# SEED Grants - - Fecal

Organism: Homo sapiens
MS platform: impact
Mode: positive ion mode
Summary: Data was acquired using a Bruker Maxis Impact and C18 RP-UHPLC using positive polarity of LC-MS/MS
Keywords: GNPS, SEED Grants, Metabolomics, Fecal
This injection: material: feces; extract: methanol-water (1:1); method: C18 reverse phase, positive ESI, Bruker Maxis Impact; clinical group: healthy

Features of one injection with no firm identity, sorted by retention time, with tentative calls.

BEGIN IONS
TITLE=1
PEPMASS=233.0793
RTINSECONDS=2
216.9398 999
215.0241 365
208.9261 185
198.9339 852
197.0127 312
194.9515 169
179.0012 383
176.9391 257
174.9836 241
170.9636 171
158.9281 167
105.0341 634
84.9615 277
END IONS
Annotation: Likely inorganic or metal-containing ion. This scan alone may not settle the call.

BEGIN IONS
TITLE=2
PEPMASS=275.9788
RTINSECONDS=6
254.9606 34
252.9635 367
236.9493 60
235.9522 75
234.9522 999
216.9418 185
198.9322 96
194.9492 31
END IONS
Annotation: Likely inorganic or metal-containing ion.

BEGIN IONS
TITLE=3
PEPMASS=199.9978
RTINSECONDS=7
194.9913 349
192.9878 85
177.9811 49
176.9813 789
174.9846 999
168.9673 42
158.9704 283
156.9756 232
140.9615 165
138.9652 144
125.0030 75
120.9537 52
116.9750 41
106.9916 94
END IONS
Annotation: Likely inorganic or metal-containing ion.

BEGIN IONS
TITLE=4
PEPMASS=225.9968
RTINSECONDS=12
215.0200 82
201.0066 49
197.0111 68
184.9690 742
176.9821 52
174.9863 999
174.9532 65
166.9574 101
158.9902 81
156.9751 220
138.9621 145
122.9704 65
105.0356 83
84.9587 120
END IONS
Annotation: Likely inorganic or metal-containing ion.

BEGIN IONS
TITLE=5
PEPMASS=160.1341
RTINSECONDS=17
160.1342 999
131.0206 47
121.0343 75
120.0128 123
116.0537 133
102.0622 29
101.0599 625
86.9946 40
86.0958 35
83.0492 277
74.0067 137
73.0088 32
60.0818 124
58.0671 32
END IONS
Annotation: Best ion formula, uncertain: C8H18NO2+.
Annotated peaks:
  m/z 58.0671 C3H8N+
  m/z 60.0818 C3H10N+
  m/z 83.0492 C5H7O+
  m/z 86.0958 C5H12N+
  m/z 101.0599 C5H9O2+
  m/z 160.1342 precursor

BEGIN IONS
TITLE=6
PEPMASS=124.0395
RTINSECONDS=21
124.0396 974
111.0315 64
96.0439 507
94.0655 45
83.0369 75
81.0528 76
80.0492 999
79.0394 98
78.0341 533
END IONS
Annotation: Likely nicotinic acid, O=C(O)c1cccnc1 (C6H5NO2, [M+H]+).
Chance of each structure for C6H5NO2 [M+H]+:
  0.88 nicotinic acid, O=C(O)c1cccnc1
  0.12 not listed
Annotated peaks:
  m/z 78.0341 C5H4N+
  m/z 80.0492 C5H6N+
  m/z 96.0439 C5H6NO+
  m/z 124.0396 precursor

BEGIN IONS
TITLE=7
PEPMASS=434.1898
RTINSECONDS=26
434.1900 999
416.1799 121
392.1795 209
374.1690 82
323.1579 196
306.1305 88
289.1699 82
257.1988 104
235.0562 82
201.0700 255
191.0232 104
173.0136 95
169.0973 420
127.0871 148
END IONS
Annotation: C17H32N5O4S2+; most likely C17H31N5O4S2 as [M+H]+. No structure assigned.
Annotated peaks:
  m/z 127.0871 C6H11N2O+
  m/z 169.0973 C8H13N2O2+
  m/z 173.0136 C4H5N4O2S+
  m/z 257.1988 C12H25N4O2+
  m/z 374.1690 C15H28N5O2S2+
  m/z 392.1795 C15H30N5O3S2+
  m/z 416.1799 C17H30N5O3S2+
  m/z 434.1900 precursor

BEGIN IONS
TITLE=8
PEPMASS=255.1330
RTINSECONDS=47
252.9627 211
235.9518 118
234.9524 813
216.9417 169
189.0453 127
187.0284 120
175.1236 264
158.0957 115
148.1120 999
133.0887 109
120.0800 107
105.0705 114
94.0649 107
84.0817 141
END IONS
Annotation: Best ion formula, uncertain: C12H19N2O4+. This scan alone may not settle the call.
Annotated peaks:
  m/z 84.0817 C5H10N+
  m/z 94.0649 C6H8N+
  m/z 105.0705 C8H9+
  m/z 120.0800 C8H10N+
  m/z 148.1120 C10H14N+
  m/z 158.0957 C11H12N+
  m/z 175.1236 C11H15N2+

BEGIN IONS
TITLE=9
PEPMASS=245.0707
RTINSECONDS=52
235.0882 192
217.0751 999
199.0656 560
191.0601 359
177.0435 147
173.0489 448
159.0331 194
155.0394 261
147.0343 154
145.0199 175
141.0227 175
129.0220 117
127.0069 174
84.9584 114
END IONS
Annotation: Likely metal adduct ion. This scan alone may not settle the call.

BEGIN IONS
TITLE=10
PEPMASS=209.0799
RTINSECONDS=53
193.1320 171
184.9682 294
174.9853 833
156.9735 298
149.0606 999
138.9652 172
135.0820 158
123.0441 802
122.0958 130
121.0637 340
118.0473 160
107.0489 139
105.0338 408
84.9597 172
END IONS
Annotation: Best ion formula, uncertain: C11H13O4+.
Annotated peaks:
  m/z 105.0338 C7H5O+
  m/z 107.0489 C7H7O+
  m/z 121.0637 C8H9O+
  m/z 123.0441 C7H7O2+
  m/z 135.0820 C9H11O+
  m/z 149.0606 C9H9O2+

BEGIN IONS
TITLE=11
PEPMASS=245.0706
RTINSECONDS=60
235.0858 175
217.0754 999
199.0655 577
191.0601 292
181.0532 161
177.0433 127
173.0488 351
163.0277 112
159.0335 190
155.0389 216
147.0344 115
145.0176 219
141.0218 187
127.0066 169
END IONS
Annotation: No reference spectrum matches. Candidate ion formulas, none certain: C8H13N4O3S+ (score 0.59, explains 85%). If right, neutral C8H12N4O3S, [M+H]+. Assuming C8H13N4O3S+: main product ions: 217.0754 C7H13N4O2S+, 199.0655 C7H11N4OS+, 191.0601 C5H11N4O2S+, 181.0532 C7H9N4S+, 177.0433 C4H9N4O2S+, 173.0488 C5H9N4OS+, 159.0335 C4H7N4OS+, 155.0389 C5H7N4S+, 141.0218 C4H5N4S+. Losses from the precursor: CO to 217.0754, CH2O2 to 199.0655, CH2O2 + H2O to 181.0532.

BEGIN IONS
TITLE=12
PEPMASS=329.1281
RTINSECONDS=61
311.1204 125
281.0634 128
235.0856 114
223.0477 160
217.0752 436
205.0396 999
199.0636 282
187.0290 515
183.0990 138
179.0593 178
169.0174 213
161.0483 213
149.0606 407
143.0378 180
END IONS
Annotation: Likely metal adduct ion.

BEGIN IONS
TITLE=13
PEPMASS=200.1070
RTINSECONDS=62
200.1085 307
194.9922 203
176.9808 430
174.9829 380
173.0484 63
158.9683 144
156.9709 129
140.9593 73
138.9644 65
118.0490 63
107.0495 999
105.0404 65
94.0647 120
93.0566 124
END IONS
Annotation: C13H14NO+; most likely C13H13NO as [M+H]+. No structure assigned.

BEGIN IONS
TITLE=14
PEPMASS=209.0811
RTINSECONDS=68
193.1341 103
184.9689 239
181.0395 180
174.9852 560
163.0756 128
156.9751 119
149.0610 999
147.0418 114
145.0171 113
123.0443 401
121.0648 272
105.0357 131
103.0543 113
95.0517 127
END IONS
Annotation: C11H13O4+; most likely C11H12O4 as [M+H]+. No structure assigned.
Annotated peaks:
  m/z 103.0543 C8H7+
  m/z 121.0648 C8H9O+
  m/z 123.0443 C7H7O2+
  m/z 149.0610 C9H9O2+
  m/z 163.0756 C10H11O2+

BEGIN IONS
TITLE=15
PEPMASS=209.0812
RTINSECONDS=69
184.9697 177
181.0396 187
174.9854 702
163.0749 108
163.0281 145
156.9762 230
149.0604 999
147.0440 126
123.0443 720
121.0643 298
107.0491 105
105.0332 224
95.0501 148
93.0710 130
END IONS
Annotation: C11H13O4+; most likely C11H12O4 as [M+H]+. No structure assigned.
Annotated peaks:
  m/z 93.0710 C7H9+
  m/z 95.0501 C6H7O+
  m/z 105.0332 C7H5O+
  m/z 107.0491 C7H7O+
  m/z 121.0643 C8H9O+
  m/z 123.0443 C7H7O2+
  m/z 147.0440 C9H7O2+
  m/z 149.0604 C9H9O2+
  m/z 163.0749 C10H11O2+

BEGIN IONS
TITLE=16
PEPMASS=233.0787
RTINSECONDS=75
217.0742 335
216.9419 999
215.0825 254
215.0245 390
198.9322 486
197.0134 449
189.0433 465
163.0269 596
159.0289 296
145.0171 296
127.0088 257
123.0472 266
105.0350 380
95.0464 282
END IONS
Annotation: Best ion formula, uncertain: C11H14NaO4+. This ion alone may not settle the call. Some main peaks are unassigned, so the spectrum may be mixed.

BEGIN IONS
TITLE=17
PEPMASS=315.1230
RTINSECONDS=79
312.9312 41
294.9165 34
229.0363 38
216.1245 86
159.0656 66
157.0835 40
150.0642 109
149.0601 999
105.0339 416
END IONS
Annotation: Likely Diethylene glycol dibenzoate, O=C(OCCOCCOC(=O)c1ccccc1)c1ccccc1 (C18H18O5, [M+H]+). This scan alone may not settle the call.
Chance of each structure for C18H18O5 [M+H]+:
  0.74 Diethylene glycol dibenzoate, O=C(OCCOCCOC(=O)c1ccccc1)c1ccccc1
  0.26 not listed
Annotated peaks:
  m/z 105.0339 C7H5O+ benzoyl
  m/z 149.0601 C9H9O2+
  m/z 159.0656 C7H11O4+

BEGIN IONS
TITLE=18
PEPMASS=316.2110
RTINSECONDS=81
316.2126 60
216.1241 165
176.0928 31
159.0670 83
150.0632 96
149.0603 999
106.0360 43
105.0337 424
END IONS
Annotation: Best ion formula, uncertain: C16H30NO5+. This scan alone may not settle the call.
Chance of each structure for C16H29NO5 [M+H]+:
  0.21 COC(=O)CCC(=O)OCCN1C(C)(C)CC(O)CC1(C)C
  0.09 C=C(CC(=O)OC)OOCCN1C(C)(C)CC(O)CC1(C)C
  0.70 not listed
Annotated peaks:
  m/z 105.0337 C7H5O+
  m/z 149.0603 C9H9O2+
  m/z 159.0670 C7H11O4+
  m/z 216.1241 C10H18NO4+
  m/z 316.2126 precursor

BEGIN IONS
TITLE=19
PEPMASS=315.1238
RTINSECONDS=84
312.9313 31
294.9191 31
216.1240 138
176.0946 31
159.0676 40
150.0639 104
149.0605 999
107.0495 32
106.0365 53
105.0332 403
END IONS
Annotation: Likely Diethylene glycol dibenzoate, O=C(OCCOCCOC(=O)c1ccccc1)c1ccccc1 (C18H18O5, [M+H]+). This scan alone may not settle the call.
Chance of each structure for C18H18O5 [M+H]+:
  0.75 Diethylene glycol dibenzoate, O=C(OCCOCCOC(=O)c1ccccc1)c1ccccc1
  0.25 not listed
Annotated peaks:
  m/z 105.0332 C7H5O+ benzoyl
  m/z 149.0605 C9H9O2+

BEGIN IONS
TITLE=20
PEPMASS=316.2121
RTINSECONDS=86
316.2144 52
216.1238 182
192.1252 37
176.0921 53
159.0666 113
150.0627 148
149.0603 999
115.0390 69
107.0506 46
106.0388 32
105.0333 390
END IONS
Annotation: Best ion formula, uncertain: C16H30NO5+. This scan alone may not settle the call.
Chance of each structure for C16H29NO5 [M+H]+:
  0.21 COC(=O)CCC(=O)OCCN1C(C)(C)CC(O)CC1(C)C
  0.09 C=C(CC(=O)OC)OOCCN1C(C)(C)CC(O)CC1(C)C
  0.70 not listed
Annotated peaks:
  m/z 105.0333 C7H5O+
  m/z 107.0506 C7H7O+
  m/z 115.0390 C5H7O3+
  m/z 149.0603 C9H9O2+
  m/z 159.0666 C7H11O4+
  m/z 176.0921 C7H14NO4+
  m/z 216.1238 C10H18NO4+
  m/z 316.2144 precursor

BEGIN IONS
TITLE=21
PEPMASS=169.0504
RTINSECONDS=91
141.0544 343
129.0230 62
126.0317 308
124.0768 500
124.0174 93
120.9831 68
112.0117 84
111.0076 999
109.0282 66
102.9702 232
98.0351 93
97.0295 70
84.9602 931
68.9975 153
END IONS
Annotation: [M+H]+ of C8H8O4; best candidate, uncertain: 2,6-Dimethoxyquinone, COC1=CC(=O)C=C(OC)C1=O. Class: Organooxygen compounds.
Chance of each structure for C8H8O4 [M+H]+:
  0.51 2,6-Dimethoxyquinone, COC1=CC(=O)C=C(OC)C1=O
  0.14 2,5-Dimethoxy-1,4-benzoquinone, COC1=CC(=O)C(OC)=CC1=O
  0.06 3,5-dimethoxycyclohexa-3,5-diene-1,2-dione, COC1=CC(=O)C(=O)C(OC)=C1
  0.05 4,5-dimethoxycyclohexa-3,5-diene-1,2-dione, COC1=CC(=O)C(=O)C=C1OC
  0.03 2,3-Dimethoxy-1,4-benzoquinone, COC1=C(OC)C(=O)C=CC1=O
  0.21 not listed
Annotated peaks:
  m/z 68.9975 C3HO2+
  m/z 97.0295 C5H5O2+
  m/z 109.0282 C6H5O2+
  m/z 111.0076 C5H3O3+
  m/z 141.0544 C7H9O3+

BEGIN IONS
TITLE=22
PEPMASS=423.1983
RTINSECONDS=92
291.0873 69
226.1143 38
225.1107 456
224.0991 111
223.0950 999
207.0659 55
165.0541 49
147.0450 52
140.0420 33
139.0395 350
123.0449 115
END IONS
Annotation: Best ion formula, uncertain: C20H32NaO8+. This scan alone may not settle the call.
Annotated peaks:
  m/z 123.0449 C7H7O2+
  m/z 139.0395 C7H7O3+
  m/z 147.0450 C9H7O2+
  m/z 207.0659 C11H11O4+
  m/z 291.0873 C13H16NaO6+

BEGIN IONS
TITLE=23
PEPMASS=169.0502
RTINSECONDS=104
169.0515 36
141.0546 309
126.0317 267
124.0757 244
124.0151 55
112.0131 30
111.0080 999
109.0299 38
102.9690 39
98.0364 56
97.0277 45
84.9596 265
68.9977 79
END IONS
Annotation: [M+H]+ of C8H8O4; best candidate, uncertain: 2,6-Dimethoxyquinone, COC1=CC(=O)C=C(OC)C1=O. Class: Organooxygen compounds.
Chance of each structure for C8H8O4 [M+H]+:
  0.59 2,6-Dimethoxyquinone, COC1=CC(=O)C=C(OC)C1=O
  0.14 2,5-Dimethoxy-1,4-benzoquinone, COC1=CC(=O)C(OC)=CC1=O
  0.05 4,5-dimethoxycyclohexa-3,5-diene-1,2-dione, COC1=CC(=O)C(=O)C=C1OC
  0.04 3,5-dimethoxycyclohexa-3,5-diene-1,2-dione, COC1=CC(=O)C(=O)C(OC)=C1
  0.18 not listed
Annotated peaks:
  m/z 68.9977 C3HO2+
  m/z 97.0277 C5H5O2+
  m/z 111.0080 C5H3O3+
  m/z 141.0546 C7H9O3+
  m/z 169.0515 precursor

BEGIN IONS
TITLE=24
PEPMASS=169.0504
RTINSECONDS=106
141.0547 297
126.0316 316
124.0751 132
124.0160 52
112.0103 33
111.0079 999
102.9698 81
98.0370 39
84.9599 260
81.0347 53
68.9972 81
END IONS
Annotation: [M+H]+ of C8H8O4; best candidate, uncertain: 2,6-Dimethoxyquinone, COC1=CC(=O)C=C(OC)C1=O. Class: Organooxygen compounds.
Chance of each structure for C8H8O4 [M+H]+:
  0.59 2,6-Dimethoxyquinone, COC1=CC(=O)C=C(OC)C1=O
  0.14 2,5-Dimethoxy-1,4-benzoquinone, COC1=CC(=O)C(OC)=CC1=O
  0.05 4,5-dimethoxycyclohexa-3,5-diene-1,2-dione, COC1=CC(=O)C(=O)C=C1OC
  0.04 3,5-dimethoxycyclohexa-3,5-diene-1,2-dione, COC1=CC(=O)C(=O)C(OC)=C1
  0.18 not listed
Annotated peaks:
  m/z 68.9972 C3HO2+
  m/z 81.0347 C5H5O+
  m/z 111.0079 C5H3O3+
  m/z 141.0547 C7H9O3+

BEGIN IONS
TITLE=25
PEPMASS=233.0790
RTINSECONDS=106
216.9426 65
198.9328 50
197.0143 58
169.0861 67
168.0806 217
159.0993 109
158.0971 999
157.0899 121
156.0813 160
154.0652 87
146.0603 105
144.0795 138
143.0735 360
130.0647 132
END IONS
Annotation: Ion formula C11H14NaO4+; adduct and structure open. This ion alone may not settle the call. Some main peaks are unassigned, so the spectrum may be mixed.

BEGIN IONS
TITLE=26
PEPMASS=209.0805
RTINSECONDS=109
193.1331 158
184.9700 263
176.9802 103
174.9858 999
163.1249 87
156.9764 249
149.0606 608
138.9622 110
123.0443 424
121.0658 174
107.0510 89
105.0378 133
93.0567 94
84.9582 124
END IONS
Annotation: Best ion formula, uncertain: C11H13O4+. The call may need more than this one scan. Some main peaks are unassigned, so the spectrum may be mixed.

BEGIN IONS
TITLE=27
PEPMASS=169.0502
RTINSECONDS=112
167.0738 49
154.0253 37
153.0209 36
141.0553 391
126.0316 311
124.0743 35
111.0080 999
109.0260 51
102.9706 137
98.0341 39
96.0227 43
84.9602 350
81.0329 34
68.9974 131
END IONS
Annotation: [M+H]+ of C8H8O4; best candidate, uncertain: 2,6-Dimethoxyquinone, COC1=CC(=O)C=C(OC)C1=O. Class: Organooxygen compounds.
Chance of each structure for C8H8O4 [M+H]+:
  0.59 2,6-Dimethoxyquinone, COC1=CC(=O)C=C(OC)C1=O
  0.14 2,5-Dimethoxy-1,4-benzoquinone, COC1=CC(=O)C(OC)=CC1=O
  0.05 4,5-dimethoxycyclohexa-3,5-diene-1,2-dione, COC1=CC(=O)C(=O)C=C1OC
  0.04 3,5-dimethoxycyclohexa-3,5-diene-1,2-dione, COC1=CC(=O)C(=O)C(OC)=C1
  0.18 not listed
Annotated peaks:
  m/z 68.9974 C3HO2+
  m/z 111.0080 C5H3O3+
  m/z 141.0553 C7H9O3+

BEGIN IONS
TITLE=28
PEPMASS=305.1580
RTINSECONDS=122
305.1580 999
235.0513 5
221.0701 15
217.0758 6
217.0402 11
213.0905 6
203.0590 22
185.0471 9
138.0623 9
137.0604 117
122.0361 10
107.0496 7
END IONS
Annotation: Likely Hexaethylene glycol, OCCOCCOCCOCCOCCOCCO (C12H26O7, [M+Na]+). This ion alone may not settle the call.
Annotated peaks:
  m/z 107.0496 C7H7O+
  m/z 137.0604 C8H9O2+
  m/z 305.1580 precursor

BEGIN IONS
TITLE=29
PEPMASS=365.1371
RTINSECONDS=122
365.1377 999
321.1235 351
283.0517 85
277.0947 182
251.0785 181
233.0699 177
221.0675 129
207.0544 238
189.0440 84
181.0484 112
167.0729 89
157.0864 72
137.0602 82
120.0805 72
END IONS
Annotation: Likely metal adduct ion.
